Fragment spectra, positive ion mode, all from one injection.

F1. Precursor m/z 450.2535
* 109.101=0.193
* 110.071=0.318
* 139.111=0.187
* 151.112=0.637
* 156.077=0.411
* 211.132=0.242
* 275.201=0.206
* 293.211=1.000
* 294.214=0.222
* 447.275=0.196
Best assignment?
By mass alone: 151.112 C10H15O+, 109.101 C8H13+. Formula: undetermined. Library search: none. It comes off at 4.3 min.

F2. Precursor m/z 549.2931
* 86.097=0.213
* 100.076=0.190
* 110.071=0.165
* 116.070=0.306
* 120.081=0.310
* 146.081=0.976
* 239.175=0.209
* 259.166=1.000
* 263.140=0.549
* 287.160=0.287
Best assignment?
Ion formula probably C27H41N4O8+. (p = 0.63). It comes off at 3.8 min.
Assigned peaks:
86.097 C5H12N+
100.076 C5H10NO+
110.071 C5H8N3+
116.070 C5H10NO2+
120.081 C8H10N+
146.081 C6H12NO3+
239.175 C13H23N2O2+
259.166 C12H23N2O4+
263.140 C14H19N2O3+
287.160 C13H23N2O5+

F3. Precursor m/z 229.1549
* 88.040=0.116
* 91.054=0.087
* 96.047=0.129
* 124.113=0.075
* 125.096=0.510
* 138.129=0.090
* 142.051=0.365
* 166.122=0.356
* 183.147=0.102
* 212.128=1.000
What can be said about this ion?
Ion formula probably C11H21N2O3+. (p = 0.78). It comes off at 3.5 min.
Assigned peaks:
88.040 C3H6NO2+ (C8H15NO lost)
91.054 C7H7+ (C4H14N2O3 lost)
125.096 C8H13O+ (C3H8N2O2 lost)
142.051 C6H8NO3+ (C5H13N lost)
166.122 C10H16NO+ (CH5NO2 lost)
212.128 C11H18NO3+ (NH3 lost)

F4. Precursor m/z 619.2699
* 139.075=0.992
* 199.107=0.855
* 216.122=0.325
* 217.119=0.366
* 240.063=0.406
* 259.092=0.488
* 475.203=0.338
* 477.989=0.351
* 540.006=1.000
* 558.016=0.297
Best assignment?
Formula: undetermined. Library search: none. It comes off at 0.4 min.

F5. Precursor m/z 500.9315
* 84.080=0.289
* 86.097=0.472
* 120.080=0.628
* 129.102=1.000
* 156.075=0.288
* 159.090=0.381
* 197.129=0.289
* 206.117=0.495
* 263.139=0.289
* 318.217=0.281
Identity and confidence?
By mass alone: 120.080 C8H10N+, 86.097 C5H12N+, 84.080 C5H10N+. Formula: undetermined. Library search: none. It comes off at 3.7 min.

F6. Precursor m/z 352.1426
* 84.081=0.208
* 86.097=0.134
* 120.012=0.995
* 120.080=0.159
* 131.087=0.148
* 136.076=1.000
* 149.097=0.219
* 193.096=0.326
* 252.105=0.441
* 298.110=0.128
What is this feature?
Likely formula C14H25NO7S ([M+H]+, ion C14H26NO7S+). This scan alone may not settle the call. (p = 0.73). It comes off at 3.0 min.
Assigned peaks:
84.081 C5H10N+
86.097 C5H12N+
120.012 C3H6NO2S+
120.080 C8H10N+
136.076 C8H10NO+
149.097 C10H13O+
252.105 C13H18NO2S+ (CH8O5 lost)
298.110 C14H20NO4S+ (3 H2O lost)

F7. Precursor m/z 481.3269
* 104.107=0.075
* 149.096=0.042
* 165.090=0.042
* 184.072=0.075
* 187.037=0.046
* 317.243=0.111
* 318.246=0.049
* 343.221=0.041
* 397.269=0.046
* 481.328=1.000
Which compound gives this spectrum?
By mass alone: 104.107 C5H14NO+. Formula: undetermined. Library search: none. It comes off at 6.9 min.

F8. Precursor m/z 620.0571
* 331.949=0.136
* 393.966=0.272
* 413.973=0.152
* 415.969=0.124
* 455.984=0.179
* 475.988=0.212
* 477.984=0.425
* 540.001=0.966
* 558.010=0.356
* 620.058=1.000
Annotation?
Reads as inorganic or metal-containing ion. (p = 0.80). It comes off at 8.8 min.

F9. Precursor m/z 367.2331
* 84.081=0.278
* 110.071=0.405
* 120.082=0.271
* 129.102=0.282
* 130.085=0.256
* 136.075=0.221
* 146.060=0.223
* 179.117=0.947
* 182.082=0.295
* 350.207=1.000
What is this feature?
Losses from the precursor: NH3 to 350.207. Candidate ion formulas, none certain: C18H31N4O4+, score 0.90. Top candidate: [M+H]+ of C18H30N4O4. Under C18H31N4O4+: assigned ions: 350.207 C18H28N3O4+, 182.082 C9H12NO3+, 179.117 C10H15N2O+, 146.060 C9H8NO+, 136.075 C8H10NO+, 129.102 C6H13N2O+, 110.071 C5H8N3+, 84.081 C5H10N+. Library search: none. It comes off at 2.8 min.

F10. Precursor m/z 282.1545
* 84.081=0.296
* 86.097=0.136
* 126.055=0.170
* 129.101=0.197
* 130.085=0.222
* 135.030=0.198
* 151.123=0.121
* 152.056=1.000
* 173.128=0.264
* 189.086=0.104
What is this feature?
By mass alone: 151.123 C9H15N2+, 86.097 C5H12N+, 84.081 C5H10N+. Formula: undetermined. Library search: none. It comes off at 0.5 min.

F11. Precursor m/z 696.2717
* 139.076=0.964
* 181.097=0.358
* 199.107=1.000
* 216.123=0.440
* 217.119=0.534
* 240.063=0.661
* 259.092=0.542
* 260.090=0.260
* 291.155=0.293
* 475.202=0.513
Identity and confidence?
Formula: undetermined. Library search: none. It comes off at 0.6 min.

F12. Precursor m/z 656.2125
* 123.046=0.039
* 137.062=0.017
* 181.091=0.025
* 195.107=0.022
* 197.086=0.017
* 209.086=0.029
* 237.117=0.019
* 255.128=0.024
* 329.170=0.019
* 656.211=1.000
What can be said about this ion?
Candidate ion formulas, none certain: C31H39NNaO11S+, score 0.08. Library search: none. It comes off at 11.3 min.

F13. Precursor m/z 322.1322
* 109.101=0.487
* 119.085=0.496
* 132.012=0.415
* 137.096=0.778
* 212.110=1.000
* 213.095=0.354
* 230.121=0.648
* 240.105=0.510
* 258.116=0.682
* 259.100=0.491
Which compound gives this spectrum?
Losses from the precursor: CH2O2 + H2O to 258.116. Candidate ion formulas, none certain: C13H24NO6S+, score 0.75. Top candidate: [M+H]+ of C13H23NO6S. Under C13H24NO6S+: main product ions: 259.100 C12H19O4S+, 258.116 C12H20NO3S+, 240.105 C12H18NO2S+, 230.121 C11H20NO2S+, 213.095 C11H17O2S+, 212.110 C11H18NOS+, 137.096 C9H13O+, 132.012 C4H6NO2S+, 119.085 C9H11+, 109.101 C8H13+. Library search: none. It comes off at 3.2 min.

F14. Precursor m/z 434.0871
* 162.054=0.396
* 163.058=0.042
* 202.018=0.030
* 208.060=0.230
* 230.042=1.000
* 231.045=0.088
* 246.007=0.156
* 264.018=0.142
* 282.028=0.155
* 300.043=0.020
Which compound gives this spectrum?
Candidate ion formulas, none certain: C15H20N3O10S+, score 0.30. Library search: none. It comes off at 2.2 min.

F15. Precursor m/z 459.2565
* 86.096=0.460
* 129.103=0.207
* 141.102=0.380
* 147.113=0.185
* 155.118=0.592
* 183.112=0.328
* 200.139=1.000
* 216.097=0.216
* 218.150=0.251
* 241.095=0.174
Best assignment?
By mass alone: 129.103 C6H13N2O+, 86.096 C5H12N+. Formula: undetermined. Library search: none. It comes off at 2.7 min.

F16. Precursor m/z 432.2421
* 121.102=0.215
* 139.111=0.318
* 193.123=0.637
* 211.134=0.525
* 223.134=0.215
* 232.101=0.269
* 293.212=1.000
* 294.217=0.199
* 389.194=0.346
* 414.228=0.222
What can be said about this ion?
Candidate ion formulas, none certain: C21H38NO6S+, score 0.62. Top candidate: [M+H]+ of C21H37NO6S. Under C21H38NO6S+: assigned ions: 414.228 C21H36NO5S+, 293.212 C18H29O3+, 232.101 C10H18NO3S+, 211.134 C12H19O3+, 193.123 C12H17O2+, 139.111 C9H15O+, 121.102 C9H13+. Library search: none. It comes off at 4.3 min.

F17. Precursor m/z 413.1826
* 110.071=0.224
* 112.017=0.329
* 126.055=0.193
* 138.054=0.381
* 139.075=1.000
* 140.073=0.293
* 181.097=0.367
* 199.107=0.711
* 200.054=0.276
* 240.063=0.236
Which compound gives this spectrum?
By mass alone: 126.055 C6H8NO2+, 110.071 C5H8N3+. Formula: undetermined. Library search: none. It comes off at 0.5 min.

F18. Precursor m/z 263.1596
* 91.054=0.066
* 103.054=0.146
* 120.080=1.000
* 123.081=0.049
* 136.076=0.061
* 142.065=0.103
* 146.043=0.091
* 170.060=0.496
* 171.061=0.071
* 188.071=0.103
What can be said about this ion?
Formula: undetermined. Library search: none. It comes off at 2.3 min.

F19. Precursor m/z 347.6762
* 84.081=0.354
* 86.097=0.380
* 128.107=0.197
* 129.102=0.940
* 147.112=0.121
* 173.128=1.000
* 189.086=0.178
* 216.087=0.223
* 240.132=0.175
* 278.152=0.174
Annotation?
By mass alone: 147.112 C6H15N2O2+, 86.097 C5H12N+, 84.081 C5H10N+. Formula: undetermined. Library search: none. It comes off at 2.6 min.

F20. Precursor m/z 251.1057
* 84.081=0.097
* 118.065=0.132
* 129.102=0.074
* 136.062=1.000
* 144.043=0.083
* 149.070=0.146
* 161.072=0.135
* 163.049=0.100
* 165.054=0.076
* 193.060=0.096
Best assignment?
By mass alone: 118.065 C8H8N+, 84.081 C5H10N+. Formula: undetermined. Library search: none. It comes off at 0.5 min.

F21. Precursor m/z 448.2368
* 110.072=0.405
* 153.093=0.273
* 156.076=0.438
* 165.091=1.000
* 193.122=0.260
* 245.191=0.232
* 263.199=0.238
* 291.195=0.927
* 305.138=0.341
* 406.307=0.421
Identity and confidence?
By mass alone: 156.076 C6H10N3O2+. Formula: undetermined. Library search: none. It comes off at 4.5 min.

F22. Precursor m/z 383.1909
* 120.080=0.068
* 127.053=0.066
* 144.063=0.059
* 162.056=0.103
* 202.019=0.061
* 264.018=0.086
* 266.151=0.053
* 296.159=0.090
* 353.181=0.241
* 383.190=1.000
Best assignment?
Losses from the precursor: CH2O to 353.181. By mass alone: 120.080 C8H10N+. Formula: undetermined. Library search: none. It comes off at 2.1 min.

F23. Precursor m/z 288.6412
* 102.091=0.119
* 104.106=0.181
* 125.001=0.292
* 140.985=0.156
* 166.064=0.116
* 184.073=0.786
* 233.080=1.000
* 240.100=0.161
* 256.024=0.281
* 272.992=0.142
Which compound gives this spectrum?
Formula: undetermined. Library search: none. It comes off at 6.4 min.

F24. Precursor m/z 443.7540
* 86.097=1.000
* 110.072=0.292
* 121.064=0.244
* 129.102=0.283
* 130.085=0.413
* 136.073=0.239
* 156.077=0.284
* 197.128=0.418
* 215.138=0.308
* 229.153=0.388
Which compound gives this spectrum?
By mass alone: 86.097 C5H12N+. Formula: undetermined. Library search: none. It comes off at 3.1 min.

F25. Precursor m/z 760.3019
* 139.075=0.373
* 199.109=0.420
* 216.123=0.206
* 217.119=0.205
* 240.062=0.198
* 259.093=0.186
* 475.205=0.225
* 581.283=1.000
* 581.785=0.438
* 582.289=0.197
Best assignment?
Formula: undetermined. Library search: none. It comes off at 2.5 min.

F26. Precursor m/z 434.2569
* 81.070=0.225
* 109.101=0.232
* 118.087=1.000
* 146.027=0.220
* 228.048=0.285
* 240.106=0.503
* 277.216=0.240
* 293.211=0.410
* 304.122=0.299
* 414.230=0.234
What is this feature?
By mass alone: 118.087 C5H12NO2+, 109.101 C8H13+, 81.070 C6H9+. Candidate ion formulas, none certain: C21H40NO6S+, score 0.40. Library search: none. It comes off at 4.5 min.

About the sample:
Source: Mus musculus
Instrument: maXis
Study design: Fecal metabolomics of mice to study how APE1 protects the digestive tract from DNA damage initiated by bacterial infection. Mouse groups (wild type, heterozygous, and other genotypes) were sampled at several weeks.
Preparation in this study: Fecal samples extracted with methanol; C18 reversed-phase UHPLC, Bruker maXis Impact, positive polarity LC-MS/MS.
Material: feces
Extract: methanol
Method: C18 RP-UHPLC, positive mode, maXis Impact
Study: SEED Mouse Fecal
